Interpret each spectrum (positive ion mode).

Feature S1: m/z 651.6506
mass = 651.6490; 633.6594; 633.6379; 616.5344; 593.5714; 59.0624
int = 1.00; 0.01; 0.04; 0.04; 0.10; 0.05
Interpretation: Reads as inorganic or metal-containing ion. Retention time: 8.2 min.

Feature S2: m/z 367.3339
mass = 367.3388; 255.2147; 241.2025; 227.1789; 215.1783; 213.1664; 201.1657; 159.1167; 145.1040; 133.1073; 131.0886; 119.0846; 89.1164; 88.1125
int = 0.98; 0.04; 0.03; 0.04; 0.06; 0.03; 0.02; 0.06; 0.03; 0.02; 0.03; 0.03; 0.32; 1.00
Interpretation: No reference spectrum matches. No confident formula. Fragments with one fitting formula: 159.1167 C12H15+, 88.1125 C5H14N+. Retention time: 10.5 min.

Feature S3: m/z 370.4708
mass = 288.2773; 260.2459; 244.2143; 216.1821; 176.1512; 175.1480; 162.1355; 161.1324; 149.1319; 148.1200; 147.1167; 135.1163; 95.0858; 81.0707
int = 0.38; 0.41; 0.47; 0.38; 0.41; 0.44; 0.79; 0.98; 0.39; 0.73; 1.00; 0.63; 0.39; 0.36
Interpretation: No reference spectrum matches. No confident formula. Fragments with one fitting formula: 161.1324 C12H17+, 147.1167 C11H15+, 135.1163 C10H15+. Retention time: 10.6 min.

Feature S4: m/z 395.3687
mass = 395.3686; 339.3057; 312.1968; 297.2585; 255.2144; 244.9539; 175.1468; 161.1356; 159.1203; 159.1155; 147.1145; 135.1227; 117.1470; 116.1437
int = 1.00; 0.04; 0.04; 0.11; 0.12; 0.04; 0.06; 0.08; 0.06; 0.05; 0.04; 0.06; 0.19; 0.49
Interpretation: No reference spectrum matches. No confident formula. Fragments with one fitting formula: 116.1437 C7H18N+. Retention time: 10.9 min.

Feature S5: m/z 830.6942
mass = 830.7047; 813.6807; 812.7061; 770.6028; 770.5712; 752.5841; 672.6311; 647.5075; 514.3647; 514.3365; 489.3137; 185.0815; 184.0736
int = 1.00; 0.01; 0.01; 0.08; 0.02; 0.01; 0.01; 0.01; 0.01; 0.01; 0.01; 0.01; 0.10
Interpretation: Likely the lipid PC O-40:1 (C48H96NO7P, [M+H]+). Retention time: 8.8 min.

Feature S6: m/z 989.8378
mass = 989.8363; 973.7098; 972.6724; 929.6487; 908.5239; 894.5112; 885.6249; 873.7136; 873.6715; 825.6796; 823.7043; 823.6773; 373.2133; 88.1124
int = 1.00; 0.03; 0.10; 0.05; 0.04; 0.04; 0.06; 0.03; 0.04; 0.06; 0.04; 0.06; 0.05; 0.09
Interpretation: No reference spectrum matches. No confident formula. Fragments with one fitting formula: 88.1124 C5H14N+. Retention time: 9.9 min.

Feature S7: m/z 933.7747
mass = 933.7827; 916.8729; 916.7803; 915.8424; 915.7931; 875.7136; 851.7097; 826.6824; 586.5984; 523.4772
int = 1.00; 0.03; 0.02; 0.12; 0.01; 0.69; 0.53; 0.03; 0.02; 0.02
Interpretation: Best ion formula, uncertain: C60H102NO6+. Retention time: 10.1 min.

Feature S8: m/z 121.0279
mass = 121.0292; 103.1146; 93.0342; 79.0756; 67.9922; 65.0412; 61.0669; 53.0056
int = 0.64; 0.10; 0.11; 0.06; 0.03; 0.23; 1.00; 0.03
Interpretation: Likely formula C7H4O2 ([M+H]+, ion C7H5O2+). Much of the strong signal is not assigned to this ion. Retention time: 8.5 min.

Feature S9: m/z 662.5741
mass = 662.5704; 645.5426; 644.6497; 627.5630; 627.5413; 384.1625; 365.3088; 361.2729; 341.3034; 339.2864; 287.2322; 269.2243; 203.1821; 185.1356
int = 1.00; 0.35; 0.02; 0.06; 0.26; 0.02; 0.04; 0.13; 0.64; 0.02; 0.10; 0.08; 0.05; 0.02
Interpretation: Likely formula C41H72O5 ([M+NH4]+, ion C41H76NO5+). Likely class: Glycerolipids. This scan alone may not settle the call. Retention time: 8.1 min.

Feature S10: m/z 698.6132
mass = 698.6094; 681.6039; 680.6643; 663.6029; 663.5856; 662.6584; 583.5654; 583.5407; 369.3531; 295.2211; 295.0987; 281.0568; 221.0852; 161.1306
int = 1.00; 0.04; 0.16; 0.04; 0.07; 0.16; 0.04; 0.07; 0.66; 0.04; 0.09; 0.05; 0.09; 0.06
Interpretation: Likely formula C45H76O4 ([M+NH4]+, ion C45H80NO4+). This scan alone may not settle the call. Retention time: 8.5 min.

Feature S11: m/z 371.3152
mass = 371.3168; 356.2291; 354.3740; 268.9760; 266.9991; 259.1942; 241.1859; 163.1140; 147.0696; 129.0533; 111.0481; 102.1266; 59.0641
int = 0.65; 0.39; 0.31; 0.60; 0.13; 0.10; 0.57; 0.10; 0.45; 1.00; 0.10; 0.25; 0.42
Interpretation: Best ion formula, uncertain: C22H43O4+. Retention time: 8.9 min.

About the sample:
Species: Homo sapiens
Study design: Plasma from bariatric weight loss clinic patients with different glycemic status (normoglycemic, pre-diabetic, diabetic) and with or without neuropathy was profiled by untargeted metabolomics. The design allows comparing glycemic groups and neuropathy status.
Neuropathy: absent
Method: reversed-phase LC-MS positive mode QTOF
Clinical group: pre-diabetic
Material: plasma
Title: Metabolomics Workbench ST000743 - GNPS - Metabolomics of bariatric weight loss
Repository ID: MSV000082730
